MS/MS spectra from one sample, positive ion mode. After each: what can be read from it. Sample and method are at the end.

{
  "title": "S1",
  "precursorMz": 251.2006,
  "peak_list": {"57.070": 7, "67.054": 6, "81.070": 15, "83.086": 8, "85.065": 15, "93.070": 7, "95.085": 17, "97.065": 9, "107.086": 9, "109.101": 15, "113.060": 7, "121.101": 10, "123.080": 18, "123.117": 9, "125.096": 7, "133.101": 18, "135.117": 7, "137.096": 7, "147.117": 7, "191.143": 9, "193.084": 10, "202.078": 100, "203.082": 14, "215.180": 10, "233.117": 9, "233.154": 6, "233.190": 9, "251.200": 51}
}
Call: Ion C16H27O2+, likely [M+H]+ of C16H26O2; structure open. Retention time: 556 s.

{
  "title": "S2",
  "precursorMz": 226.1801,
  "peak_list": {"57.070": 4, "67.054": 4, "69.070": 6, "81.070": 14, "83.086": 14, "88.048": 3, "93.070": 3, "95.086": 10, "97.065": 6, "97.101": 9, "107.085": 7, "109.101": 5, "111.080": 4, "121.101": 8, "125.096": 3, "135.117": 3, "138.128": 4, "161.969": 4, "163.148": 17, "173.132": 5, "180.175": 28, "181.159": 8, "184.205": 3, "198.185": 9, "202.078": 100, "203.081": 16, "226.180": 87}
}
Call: Composition C13H24NO2+; not identified further. Retention time: 554 s.

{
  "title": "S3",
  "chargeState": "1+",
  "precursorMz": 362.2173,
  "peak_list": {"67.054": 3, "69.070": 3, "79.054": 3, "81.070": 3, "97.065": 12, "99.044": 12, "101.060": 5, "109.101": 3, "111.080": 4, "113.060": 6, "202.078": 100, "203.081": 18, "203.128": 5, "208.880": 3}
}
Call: Best ion formula, uncertain: C17H32NO7+. Another ion of the same compound would help confirm this. Much of the strong signal is not assigned to this ion. Retention time: 555 s.

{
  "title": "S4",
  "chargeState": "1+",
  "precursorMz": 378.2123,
  "peak_list": {"55.054": 3, "57.033": [8, "C3H5O+"], "59.059": 3, "69.070": 3, "71.049": 3, "83.086": 3, "85.065": 2, "95.086": 4, "97.065": [13, "C6H9O+"], "99.044": [8, "C5H7O2+"], "101.060": 3, "109.101": 3, "111.080": [5, "C7H11O+"], "113.060": [7, "C6H9O2+"], "115.075": [4, "C6H11O2+"], "123.081": 3, "141.091": 3, "146.025": 2, "202.078": 100, "203.082": 15, "220.914": 2, "360.218": 4}
}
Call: Best ion formula, uncertain: C17H32NO8+. Retention time: 553 s.
Candidates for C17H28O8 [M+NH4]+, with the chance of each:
- 0.19 C(OCC(COCC1CO1)(COCC1CO1)COCC1CO1)C1CO1
- 0.81 not listed

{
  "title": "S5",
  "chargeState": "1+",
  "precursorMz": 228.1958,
  "peak_list": {"55.054": [10, "C4H7+ loss of C9H19NO2"], "67.054": [18, "C5H7+ loss of C8H19NO2"], "69.070": [17, "C5H9+ loss of C8H17NO2"], "71.085": [8, "C5H11+ loss of C8H15NO2"], "81.070": [33, "C6H9+ loss of C7H17NO2"], "83.086": [35, "C6H11+ loss of C7H15NO2"], "93.070": [9, "C7H9+ loss of C6H17NO2"], "95.086": [82, "C7H11+ loss of C6H15NO2"], "97.065": [9, "C6H9O+ loss of C7H17NO"], "97.101": [27, "C7H13+ loss of C6H13NO2"], "109.101": [64, "C8H13+ loss of C5H13NO2"], "111.081": [10, "C7H11O+ loss of C6H15NO"], "111.117": [8, "C8H15+ loss of C5H11NO2"], "119.086": [12, "C9H11+ loss of C4H15NO2"], "121.101": [8, "C9H13+ loss of C4H13NO2"], "123.117": [14, "C9H15+ loss of C4H11NO2"], "133.102": [17, "C10H13+ loss of C3H13NO2"], "147.117": [9, "C11H15+ loss of C2H11NO2"], "149.133": [13, "C11H17+ loss of C2H9NO2"], "151.148": [13, "C11H19+ loss of C2H7NO2"], "163.941": 8, "175.148": [84, "C13H19+ loss of 2 H2O + NH3"], "186.956": 8, "193.159": [57, "C13H21O+ loss of H2O + NH3"], "202.078": 100, "203.085": 15, "211.169": [22, "C13H23O2+ loss of NH3"], "228.196": [46, "C13H26NO2+ precursor"]}
}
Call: Composition C13H26NO2+; not identified further. Retention time: 558 s.

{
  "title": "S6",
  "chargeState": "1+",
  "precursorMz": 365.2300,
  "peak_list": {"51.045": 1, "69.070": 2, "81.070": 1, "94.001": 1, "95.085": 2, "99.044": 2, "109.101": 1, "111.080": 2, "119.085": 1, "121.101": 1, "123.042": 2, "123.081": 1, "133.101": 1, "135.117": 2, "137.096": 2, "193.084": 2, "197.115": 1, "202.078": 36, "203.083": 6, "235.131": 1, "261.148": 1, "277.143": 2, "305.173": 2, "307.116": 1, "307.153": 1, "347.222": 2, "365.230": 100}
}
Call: Best ion formula, uncertain: C19H34NaO5+. Retention time: 555 s.

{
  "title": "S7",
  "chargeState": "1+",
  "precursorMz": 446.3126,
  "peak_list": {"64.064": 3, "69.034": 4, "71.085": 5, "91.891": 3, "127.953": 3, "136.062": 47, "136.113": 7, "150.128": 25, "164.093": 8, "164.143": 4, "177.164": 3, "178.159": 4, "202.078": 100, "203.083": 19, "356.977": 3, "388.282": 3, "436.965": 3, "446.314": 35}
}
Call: Low-mass fragments fit 164.093 C7H10N5+, 150.128 C10H16N+, 136.062 C5H6N5+. Candidate ion formulas, none certain: C24H40N5O3+, score 0.33. Retention time: 552 s.

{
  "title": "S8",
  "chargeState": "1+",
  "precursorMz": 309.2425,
  "peak_list": {"67.054": [13, "C5H7+"], "69.070": [12, "C5H9+"], "71.086": [8, "C5H11+"], "81.070": [20, "C6H9+"], "83.086": [11, "C6H11+"], "93.070": [8, "C7H9+"], "95.085": [23, "C7H11+"], "97.065": [9, "C6H9O+"], "97.101": [10, "C7H13+"], "99.080": [13, "C6H11O+"], "107.086": [7, "C8H11+"], "109.065": [7, "C7H9O+"], "109.101": [19, "C8H13+"], "121.101": [15, "C9H13+ loss of C10H20O3"], "123.081": [23, "C8H11O+ loss of C11H22O2"], "123.117": [11, "C9H15+ loss of C10H18O3"], "135.117": [8, "C10H15+ loss of C9H18O3"], "137.096": [9, "C9H13O+ loss of C10H20O2"], "147.117": [8, "C11H15+ loss of C8H18O3"], "151.112": [7, "C10H15O+ loss of C9H18O2"], "161.133": [9, "C12H17+ loss of C7H16O3"], "202.078": 100, "203.083": 11, "251.126": 11, "277.216": [18, "C18H29O2+ loss of CH4O"], "291.195": 10, "291.232": [9, "C19H31O2+ loss of H2O"], "309.242": [72, "C19H33O3+ precursor"]}
}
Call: Composition C19H33O3+; not identified further. Retention time: 558 s.

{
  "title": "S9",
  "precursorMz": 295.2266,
  "peak_list": {"81.070": [14, "C6H9+"], "93.070": [8, "C7H9+"], "95.085": [15, "C7H11+"], "97.065": [10, "C6H9O+ loss of C12H22O2"], "97.101": [8, "C7H13+ loss of C11H18O3"], "99.044": [8, "C5H7O2+ loss of C13H24O"], "99.081": [8, "C6H11O+ loss of C12H20O2"], "107.085": [11, "C8H11+ loss of C10H20O3"], "109.101": [20, "C8H13+ loss of C10H18O3"], "111.080": [13, "C7H11O+ loss of C11H20O2"], "119.085": [8, "C9H11+ loss of C9H20O3"], "121.101": [10, "C9H13+ loss of C9H18O3"], "123.042": 13, "123.080": [17, "C8H11O+ loss of C10H20O2"], "125.096": [10, "C8H13O+ loss of C10H18O2"], "133.101": [22, "C10H13+ loss of C8H18O3"], "135.117": [12, "C10H15+ loss of C8H16O3"], "137.096": [11, "C9H13O+ loss of C9H18O2"], "149.133": [9, "C11H17+ loss of C7H14O3"], "165.128": [8, "C11H17O+ loss of C7H14O2"], "195.099": 9, "202.078": 100, "203.082": 15, "235.132": 8, "237.110": 18, "259.206": [10, "C18H27O+ loss of 2 H2O"], "277.216": [56, "C18H29O2+ loss of H2O"], "295.226": [70, "C18H31O3+ precursor"]}
}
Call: Ion C18H31O3+, likely [M+H]+ of C18H30O3; structure open. Retention time: 555 s.

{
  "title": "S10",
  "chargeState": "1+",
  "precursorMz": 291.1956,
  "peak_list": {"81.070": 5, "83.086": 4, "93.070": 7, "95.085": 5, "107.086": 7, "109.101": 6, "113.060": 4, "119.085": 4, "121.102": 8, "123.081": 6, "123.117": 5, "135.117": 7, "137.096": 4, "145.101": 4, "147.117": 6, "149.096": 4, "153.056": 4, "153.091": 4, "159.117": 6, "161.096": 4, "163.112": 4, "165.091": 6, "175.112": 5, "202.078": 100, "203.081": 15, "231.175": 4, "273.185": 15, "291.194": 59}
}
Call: Composition C18H27O3+; not identified further. Retention time: 558 s.

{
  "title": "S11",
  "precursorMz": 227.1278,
  "peak_list": {"69.070": [16, "C5H9+ loss of C7H10O4"], "81.070": [12, "C6H9+ loss of C6H10O4"], "83.085": [14, "C6H11+ loss of C6H8O4"], "93.070": [9, "C7H9+ loss of C5H10O4"], "95.085": [23, "C7H11+ loss of C5H8O4"], "97.101": [18, "C7H13+ loss of C5H6O4"], "107.086": [16, "C8H11+ loss of C4H8O4"], "109.065": [10, "C7H9O+ loss of C5H10O3"], "109.101": [23, "C8H13+ loss of C4H6O4"], "113.060": [8, "C6H9O2+ loss of C6H10O2"], "121.101": [23, "C9H13+ loss of C3H6O4"], "123.080": [32, "C8H11O+ loss of C4H8O3"], "123.117": [13, "C9H15+ loss of C3H4O4"], "125.096": [21, "C8H13O+ loss of C4H6O3"], "135.117": [12, "C10H15+ loss of C2H4O4"], "149.096": [11, "C10H13O+ loss of C2H6O3"], "149.132": [22, "C11H17+ loss of CH2O4"], "151.148": 27, "163.112": [8, "C11H15O+ loss of CH2O2 + H2O"], "167.107": [8, "C10H15O2+ loss of C2H4O2"], "169.086": [21, "C9H13O3+ loss of C3H6O"], "189.112": [9, "C9H17O4+ loss of C3H2"], "191.107": [9, "C12H15O2+ loss of 2 H2O"], "191.180": 24, "202.078": 100, "203.084": 19, "209.117": [8, "C12H17O3+ loss of H2O"], "227.128": [77, "C12H19O4+ precursor"]}
}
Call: Ion C12H19O4+, likely [M+H]+ of C12H18O4; structure open. Retention time: 556 s.

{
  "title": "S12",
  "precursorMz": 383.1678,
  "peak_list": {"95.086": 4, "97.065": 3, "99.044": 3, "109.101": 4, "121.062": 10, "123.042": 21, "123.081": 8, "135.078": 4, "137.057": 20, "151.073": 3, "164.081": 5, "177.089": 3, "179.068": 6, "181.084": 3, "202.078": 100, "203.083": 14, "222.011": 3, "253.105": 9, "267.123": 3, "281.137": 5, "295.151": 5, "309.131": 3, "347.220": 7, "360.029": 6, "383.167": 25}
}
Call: Low-mass fragments fit 123.081 C8H11O+. Candidate ion formulas, none certain: C17H28NaO8+, score 0.26. Retention time: 555 s.

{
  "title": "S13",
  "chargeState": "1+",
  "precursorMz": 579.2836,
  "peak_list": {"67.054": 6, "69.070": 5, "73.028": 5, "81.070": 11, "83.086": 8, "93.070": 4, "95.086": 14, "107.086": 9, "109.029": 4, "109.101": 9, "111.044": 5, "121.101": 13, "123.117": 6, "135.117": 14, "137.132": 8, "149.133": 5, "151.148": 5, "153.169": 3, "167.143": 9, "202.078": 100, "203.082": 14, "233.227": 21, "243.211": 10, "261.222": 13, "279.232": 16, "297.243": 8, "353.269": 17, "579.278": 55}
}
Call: Low-mass fragments fit 167.143 C11H19O+, 137.132 C10H17+, 135.117 C10H15+, 123.117 C9H15+, 121.101 C9H13+, 111.044 C6H7O2+, 109.101 C8H13+, 107.086 C8H11+, 95.086 C7H11+, 83.086 C6H11+, 81.070 C6H9+, 73.028 C3H5O2+, 67.054 C5H7+. Candidate ion formulas, none certain: C27H47O11S+, score 0.38. Retention time: 553 s.

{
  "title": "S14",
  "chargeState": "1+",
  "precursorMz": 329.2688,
  "peak_list": {"67.054": [7, "C5H7+"], "69.070": [12, "C5H9+"], "81.070": [12, "C6H9+"], "83.086": [12, "C6H11+"], "93.070": [8, "C7H9+"], "95.086": [11, "C7H11+"], "97.065": [12, "C6H9O+"], "97.101": [5, "C7H13+"], "99.044": [5, "C5H7O2+"], "109.101": [6, "C8H13+"], "111.080": [6, "C7H11O+"], "111.117": [5, "C8H15+"], "121.101": [14, "C9H13+"], "123.117": [9, "C9H15+"], "135.117": [13, "C10H15+ loss of C9H22O4"], "137.058": 7, "137.133": [6, "C10H17+ loss of C9H20O4"], "138.065": 4, "149.133": [7, "C11H17+ loss of C8H20O4"], "163.149": [4, "C12H19+ loss of C7H18O4"], "197.078": 4, "202.078": 100, "203.082": 22, "219.211": [20, "C16H27+ loss of C3H10O4"], "237.221": [22, "C16H29O+ loss of C3H8O3"], "255.121": 6, "311.258": [10, "C19H35O3+ loss of H2O"], "329.269": [9, "C19H37O4+ precursor"]}
}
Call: Composition C19H37O4+; not identified further. Retention time: 554 s.

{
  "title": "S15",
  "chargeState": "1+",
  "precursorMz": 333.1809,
  "peak_list": {"67.054": 2, "95.086": 4, "97.065": 3, "121.101": [4, "C9H13+"], "123.080": [4, "C8H11O+"], "145.101": 2, "149.132": 3, "163.112": 2, "165.055": [100, "C9H9O3+ loss of C9H16N2O"], "175.112": 2, "202.078": 65, "203.081": 8, "213.165": 2, "251.257": 4, "315.193": 3, "315.232": 3, "333.181": [8, "C18H25N2O4+ precursor"]}
}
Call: Tentatively Isoxaben, CCC(C)(CC)c1cc(NC(=O)c2c(OC)cccc2OC)on1 (C18H24N2O4, [M+H]+). Retention time: 552 s.
Candidates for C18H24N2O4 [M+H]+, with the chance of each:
- 0.69 Isoxaben, CCC(C)(CC)c1cc(NC(=O)c2c(OC)cccc2OC)on1
- 0.05 C#CCCC(=O)NCCCCNC(=O)c1cc(OC)ccc1OC (in silico)
- 0.26 not listed

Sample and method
Listed for the study as a whole: Synechococcus, environmental samples
MS platform: Orbitrap Exploris 480
Method: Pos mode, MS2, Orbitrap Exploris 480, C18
Material: algal extract only
Dataset: DOM Interlab Ring Trial LCMS - Lab 26
